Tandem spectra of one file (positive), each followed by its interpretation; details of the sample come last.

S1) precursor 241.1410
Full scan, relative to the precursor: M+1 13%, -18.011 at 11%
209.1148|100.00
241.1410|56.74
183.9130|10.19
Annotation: Tentative composition C11H22NaO4+. A better scan would help confirm this. (p = 0.79). RT 10.9 min. Energy setting: 32.
Annotated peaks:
- m/z 241.1410 C11H22NaO4+ (precursor)
- m/z 209.1148 C10H18NaO3+ (CH4O lost)

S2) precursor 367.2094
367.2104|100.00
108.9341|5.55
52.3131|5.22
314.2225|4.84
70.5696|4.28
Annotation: Tentative composition C18H32NaO6+. A better scan would help confirm this. RT 10.9 min. Energy setting: 32.

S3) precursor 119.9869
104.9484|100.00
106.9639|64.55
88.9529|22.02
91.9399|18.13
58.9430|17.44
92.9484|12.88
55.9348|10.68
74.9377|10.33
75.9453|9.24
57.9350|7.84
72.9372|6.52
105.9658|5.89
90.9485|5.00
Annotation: Reads as inorganic or metal-containing ion. (p = 0.80) The spectrum may be mixed. RT 10.9 min. Energy setting: 32.

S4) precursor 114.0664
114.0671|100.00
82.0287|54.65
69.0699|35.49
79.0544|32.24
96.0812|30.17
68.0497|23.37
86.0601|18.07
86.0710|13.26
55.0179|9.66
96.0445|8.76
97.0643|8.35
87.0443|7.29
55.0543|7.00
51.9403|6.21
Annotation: Tentative composition C4H8N3O+. The spectrum may be mixed. RT 10.9 min. Energy setting: 32.

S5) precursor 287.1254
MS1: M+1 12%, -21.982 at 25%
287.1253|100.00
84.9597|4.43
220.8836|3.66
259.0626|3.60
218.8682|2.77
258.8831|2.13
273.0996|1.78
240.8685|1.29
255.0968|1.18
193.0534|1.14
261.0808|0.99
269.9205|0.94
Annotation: Ion formula C15H20NaO4+; adduct and structure open. Another ion of the same compound would help confirm this. RT 11.0 min. Energy setting: 32.

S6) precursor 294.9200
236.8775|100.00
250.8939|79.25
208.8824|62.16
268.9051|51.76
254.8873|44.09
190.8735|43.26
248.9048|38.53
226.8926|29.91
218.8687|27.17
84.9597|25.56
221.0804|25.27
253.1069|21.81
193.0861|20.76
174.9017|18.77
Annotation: Reads as inorganic or metal-containing ion. (p = 0.80). RT 11.0 min. Energy setting: 32.

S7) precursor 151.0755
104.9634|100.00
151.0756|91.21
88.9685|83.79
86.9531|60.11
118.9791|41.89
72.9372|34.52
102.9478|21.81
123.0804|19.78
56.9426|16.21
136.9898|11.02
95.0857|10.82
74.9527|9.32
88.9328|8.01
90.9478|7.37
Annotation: Tentative composition C9H11O2+. Possibly formed in the source. Much of the strong signal is not assigned to this ion. The spectrum may be mixed. RT 11.0 min. Energy setting: 32.

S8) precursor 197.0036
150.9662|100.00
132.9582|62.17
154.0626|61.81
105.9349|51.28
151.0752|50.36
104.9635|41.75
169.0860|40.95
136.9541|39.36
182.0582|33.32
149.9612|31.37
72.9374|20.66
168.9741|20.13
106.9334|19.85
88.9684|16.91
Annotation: Reads as inorganic or metal-containing ion. (p = 0.80) The spectrum may be mixed. RT 11.0 min. Energy setting: 32.

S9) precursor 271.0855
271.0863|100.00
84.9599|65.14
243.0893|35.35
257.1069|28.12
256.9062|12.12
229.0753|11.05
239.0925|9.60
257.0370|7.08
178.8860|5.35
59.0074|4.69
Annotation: Likely calcium adduct ion: CaC11H19O5+. (p = 0.52). RT 11.0 min. Energy setting: 32.

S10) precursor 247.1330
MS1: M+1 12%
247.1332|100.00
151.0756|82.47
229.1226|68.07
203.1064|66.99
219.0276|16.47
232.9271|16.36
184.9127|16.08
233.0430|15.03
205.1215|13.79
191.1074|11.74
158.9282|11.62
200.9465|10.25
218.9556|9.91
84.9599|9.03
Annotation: Tentatively Gamma-CEHC, Cc1c(O)cc2c(c1C)OC(C)(CCC(=O)O)CC2 or a related isomer (C15H20O4, [M+H-H2O]+). (p = 0.58). RT 11.0 min. Energy setting: 32.
Annotated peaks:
- m/z 247.1332 C15H19O3+ (precursor)
- m/z 229.1226 C15H17O2+ (H2O lost)
- m/z 203.1064 C13H15O2+ (C2H4O lost)
- m/z 191.1074 C12H15O2+ (C3H4O lost)
- m/z 151.0756 C9H11O2+ (C6H8O lost)
Possible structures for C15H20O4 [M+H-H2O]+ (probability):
- Gamma-CEHC, Cc1c(O)cc2c(c1C)OC(C)(CCC(=O)O)CC2, p=0.23
- Cc1cc(O)c(C)c2c1OC(C)(CCC(=O)O)CC2, p=0.06
- not listed, p=0.71

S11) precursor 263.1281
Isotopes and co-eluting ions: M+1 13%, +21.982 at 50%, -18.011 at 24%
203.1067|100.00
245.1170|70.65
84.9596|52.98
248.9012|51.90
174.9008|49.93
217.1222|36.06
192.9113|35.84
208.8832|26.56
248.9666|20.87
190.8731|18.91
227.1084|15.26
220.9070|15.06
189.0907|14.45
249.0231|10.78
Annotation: Mass differences fit H2O to 245.1170, CH2O2 to 217.1222, C2H4O2 to 203.1067. Formula: undetermined. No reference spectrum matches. RT 11.0 min. Energy setting: 32.

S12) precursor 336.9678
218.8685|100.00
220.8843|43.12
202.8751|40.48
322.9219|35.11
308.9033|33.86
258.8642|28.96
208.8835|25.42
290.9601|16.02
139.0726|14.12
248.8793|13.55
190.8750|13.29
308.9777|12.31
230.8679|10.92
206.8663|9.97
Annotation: Reads as inorganic or metal-containing ion. (p = 0.80) The spectrum may be mixed. RT 11.0 min. Energy setting: 32.

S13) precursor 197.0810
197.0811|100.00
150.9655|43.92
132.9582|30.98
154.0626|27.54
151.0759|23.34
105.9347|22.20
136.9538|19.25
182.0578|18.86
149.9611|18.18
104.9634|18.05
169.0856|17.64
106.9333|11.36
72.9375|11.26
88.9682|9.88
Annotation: Ion C10H13O4+, likely [M+H]+ of C10H12O4; structure open. The spectrum may be mixed. RT 11.0 min. Energy setting: 32.

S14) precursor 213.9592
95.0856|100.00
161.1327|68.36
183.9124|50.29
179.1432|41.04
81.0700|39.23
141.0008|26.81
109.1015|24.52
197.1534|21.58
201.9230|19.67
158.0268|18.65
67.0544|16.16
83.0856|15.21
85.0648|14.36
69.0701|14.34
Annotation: Formula: undetermined. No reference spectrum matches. The spectrum may be mixed. RT 11.0 min. Energy setting: 32.

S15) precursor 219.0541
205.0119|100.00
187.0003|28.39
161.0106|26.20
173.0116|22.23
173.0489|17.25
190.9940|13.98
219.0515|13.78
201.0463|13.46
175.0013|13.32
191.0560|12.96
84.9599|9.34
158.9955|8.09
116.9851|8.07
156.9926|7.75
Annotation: Formula: undetermined. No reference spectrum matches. The spectrum may be mixed. RT 11.0 min. Energy setting: 32.

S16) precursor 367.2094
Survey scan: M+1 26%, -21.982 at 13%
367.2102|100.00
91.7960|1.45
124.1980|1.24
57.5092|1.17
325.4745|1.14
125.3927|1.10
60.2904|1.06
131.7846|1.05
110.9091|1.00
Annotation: Tentative composition C18H32NaO6+. A better scan would help confirm this. RT 11.0 min. Energy setting: 32.

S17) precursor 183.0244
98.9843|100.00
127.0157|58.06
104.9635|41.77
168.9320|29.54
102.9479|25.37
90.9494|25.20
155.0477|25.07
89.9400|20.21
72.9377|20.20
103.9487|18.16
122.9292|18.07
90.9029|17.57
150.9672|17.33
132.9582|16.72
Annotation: Reads as inorganic or metal-containing ion. (p = 0.80) The spectrum may be mixed. RT 11.0 min. Energy setting: 32.

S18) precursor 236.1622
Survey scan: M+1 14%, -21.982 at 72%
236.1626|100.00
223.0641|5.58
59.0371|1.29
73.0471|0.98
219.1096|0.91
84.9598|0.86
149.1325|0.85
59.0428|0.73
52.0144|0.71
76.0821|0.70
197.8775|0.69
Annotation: Reads as siloxane background ion. (p = 0.95). RT 11.0 min. Energy setting: 32.

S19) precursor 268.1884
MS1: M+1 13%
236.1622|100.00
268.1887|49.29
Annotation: Tentative composition C13H27NNaO3+. (p = 0.59). RT 11.0 min. Energy setting: 32.
Annotated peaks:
- m/z 268.1887 C13H27NNaO3+ (precursor)
- m/z 236.1622 C12H23NNaO2+ (CH4O lost)

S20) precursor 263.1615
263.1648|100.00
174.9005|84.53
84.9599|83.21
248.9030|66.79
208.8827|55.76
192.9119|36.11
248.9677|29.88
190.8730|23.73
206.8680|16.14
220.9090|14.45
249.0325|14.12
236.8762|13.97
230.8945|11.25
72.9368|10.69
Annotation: Reads as inorganic or metal-containing ion. (p = 0.80) The spectrum may be mixed. RT 11.0 min. Energy setting: 32.

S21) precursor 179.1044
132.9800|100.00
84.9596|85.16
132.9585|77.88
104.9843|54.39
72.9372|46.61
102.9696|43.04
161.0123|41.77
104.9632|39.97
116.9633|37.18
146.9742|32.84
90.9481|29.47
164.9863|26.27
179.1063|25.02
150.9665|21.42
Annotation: Tentative composition C9H16NaO2+. Another ion of the same compound would help confirm this. Much of the strong signal is not assigned to this ion. The spectrum may be mixed. RT 11.0 min. Energy setting: 32.

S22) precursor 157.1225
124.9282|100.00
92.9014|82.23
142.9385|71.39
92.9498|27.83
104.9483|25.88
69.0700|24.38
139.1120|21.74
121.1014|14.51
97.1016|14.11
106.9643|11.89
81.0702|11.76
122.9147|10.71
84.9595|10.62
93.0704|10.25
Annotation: Ion C9H17O2+, likely [M+H]+ of C9H16O2; structure open. Much of the strong signal is not assigned to this ion. The spectrum may be mixed. RT 11.1 min. Energy setting: 32.

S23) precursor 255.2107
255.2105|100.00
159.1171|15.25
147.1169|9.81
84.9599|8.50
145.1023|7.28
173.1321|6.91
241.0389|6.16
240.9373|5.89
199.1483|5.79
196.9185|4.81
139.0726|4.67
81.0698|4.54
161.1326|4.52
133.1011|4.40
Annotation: Tentative composition C19H27+. (p = 0.80) The spectrum may be mixed. RT 11.1 min. Energy setting: 32.
Annotated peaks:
- m/z 255.2105 C19H27+ (precursor)
- m/z 199.1483 C15H19+ (C4H8 lost)
- m/z 173.1321 C13H17+ (C6H10 lost)
- m/z 161.1326 C12H17+ (C7H10 lost)
- m/z 159.1171 C12H15+ (C7H12 lost)
- m/z 147.1169 C11H15+ (C8H12 lost)
- m/z 133.1011 C10H13+ (C9H14 lost)
- m/z 81.0698 C6H9+ (C13H18 lost)
Possible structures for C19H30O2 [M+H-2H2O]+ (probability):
- CC12C=CCC1C1C(O)CC3CC(O)CCC3(C)C1CC2, p=0.07
- CC12CCC3C(CCC4CC(O)CCC43C)C1=CCC2O, p=0.05
- not listed, p=0.88

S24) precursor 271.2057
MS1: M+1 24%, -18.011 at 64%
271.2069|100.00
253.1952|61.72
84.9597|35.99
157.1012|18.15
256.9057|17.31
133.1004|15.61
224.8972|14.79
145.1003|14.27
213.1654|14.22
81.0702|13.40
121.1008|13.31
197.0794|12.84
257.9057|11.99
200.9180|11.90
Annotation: Ion formula C19H27O+; adduct and structure open. RT 11.1 min. Energy setting: 32.

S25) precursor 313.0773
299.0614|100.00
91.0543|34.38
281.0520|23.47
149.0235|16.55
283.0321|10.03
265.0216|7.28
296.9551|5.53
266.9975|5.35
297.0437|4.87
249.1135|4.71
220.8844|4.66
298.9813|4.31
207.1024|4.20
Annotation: Low-mass fragments fit 91.0543 C7H7+. Commonly read as 91.0543 (benzyl or tropylium), though other structures fit. Formula: undetermined. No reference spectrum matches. The spectrum may be mixed. RT 11.1 min. Energy setting: 32.

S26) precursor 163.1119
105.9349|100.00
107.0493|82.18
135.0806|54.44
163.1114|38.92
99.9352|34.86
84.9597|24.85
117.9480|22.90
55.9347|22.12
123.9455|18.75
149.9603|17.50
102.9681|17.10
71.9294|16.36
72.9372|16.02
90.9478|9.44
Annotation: Reads as inorganic or metal-containing ion. (p = 0.80) The spectrum may be mixed. RT 11.1 min. Energy setting: 32.

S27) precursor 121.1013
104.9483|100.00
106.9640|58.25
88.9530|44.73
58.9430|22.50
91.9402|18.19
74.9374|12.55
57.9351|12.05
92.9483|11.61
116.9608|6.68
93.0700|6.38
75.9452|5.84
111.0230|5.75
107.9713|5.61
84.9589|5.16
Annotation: Ion formula C9H13+; adduct and structure open. Possibly formed in the source. Much of the strong signal is not assigned to this ion. The spectrum may be mixed. RT 11.1 min. Energy setting: 32.

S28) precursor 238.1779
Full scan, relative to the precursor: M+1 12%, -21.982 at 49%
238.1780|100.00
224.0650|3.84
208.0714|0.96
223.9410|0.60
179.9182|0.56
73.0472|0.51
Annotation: Ion formula C12H25NNaO2+; adduct and structure open. Another ion of the same compound would help confirm this. RT 11.1 min. Energy setting: 32.

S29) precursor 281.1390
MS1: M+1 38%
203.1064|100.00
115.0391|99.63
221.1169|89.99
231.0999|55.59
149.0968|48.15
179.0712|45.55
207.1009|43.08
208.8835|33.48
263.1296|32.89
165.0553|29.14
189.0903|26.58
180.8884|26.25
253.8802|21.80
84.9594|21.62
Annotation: Mass differences fit H2O to 263.1296, C2H4O2 to 221.1169, C5H8O4 to 149.0968. Candidate ion formulas, none certain: C15H21O5+ (46% of fragment height). The first would be C15H20O5 as [M+H]+. If C15H21O5+: main product ions: 221.1169 C13H17O3+, 207.1009 C12H15O3+, 203.1064 C13H15O2+, 189.0903 C12H13O2+, 179.0712 C10H11O3+, 165.0553 C9H9O3+, 149.0968 C10H13O+, 115.0391 C5H7O3+. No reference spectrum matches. RT 11.1 min. Energy setting: 32.

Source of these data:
Source: Homo sapiens
MS platform: Thermo Q Exactive HF-X Orbitrap
Sample: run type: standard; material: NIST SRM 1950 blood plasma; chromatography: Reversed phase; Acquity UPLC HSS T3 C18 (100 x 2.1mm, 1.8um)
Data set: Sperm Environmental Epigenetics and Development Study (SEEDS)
